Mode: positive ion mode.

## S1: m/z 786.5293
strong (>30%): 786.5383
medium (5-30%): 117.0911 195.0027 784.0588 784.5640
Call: Ion formula probably C41H79NaO10P+. Retention 17.9 min.

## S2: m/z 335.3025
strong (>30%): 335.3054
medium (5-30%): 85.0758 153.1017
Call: Ion formula C21H39N2O+; adduct and structure open. This scan alone may not settle the call. (p = 0.97). Retention 17.2 min.
Peaks: 85.0758 C4H9N2+; 153.1017 C8H13N2O+; 335.3054 C21H39N2O+ precursor

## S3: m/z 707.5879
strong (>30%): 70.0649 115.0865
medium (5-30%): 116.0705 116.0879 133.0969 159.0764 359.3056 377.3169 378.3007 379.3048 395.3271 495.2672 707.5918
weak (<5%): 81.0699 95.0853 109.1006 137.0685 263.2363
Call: Ion C42H79N2O6+, likely [M+H]+ of C42H78N2O6; structure open. Likely class: Carboxylic acids and derivatives. (p = 0.84). Retention 22.1 min.
Peaks: 70.0649 C4H8N+; 95.0853 C7H11+; 109.1006 C8H13+; 115.0865 C5H11N2O+; 116.0705 C5H10NO2+; 133.0969 C5H13N2O2+; 159.0764 C6H11N2O3+; 263.2363 C18H31O+; 359.3056 C23H39N2O+; 707.5918 C42H79N2O6+ precursor

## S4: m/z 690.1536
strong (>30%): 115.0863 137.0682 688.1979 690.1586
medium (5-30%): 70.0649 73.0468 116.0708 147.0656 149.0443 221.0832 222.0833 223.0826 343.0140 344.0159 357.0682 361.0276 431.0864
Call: Low-mass fragments fit 149.0443 C5H9O5+, 116.0708 C5H10NO2+, 115.0863 C5H11N2O+, 70.0649 C4H8N+. Retention 19.1 min.

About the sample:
Organism or sample type: Burkholderia
MS platform: impact
Time: 48 h
Extract: ethyl acetate
Medium: LB
Genotype: hmgA variant
Strain: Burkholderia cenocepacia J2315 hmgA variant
Dataset: Burkholderia trimethoprim LB
Accession: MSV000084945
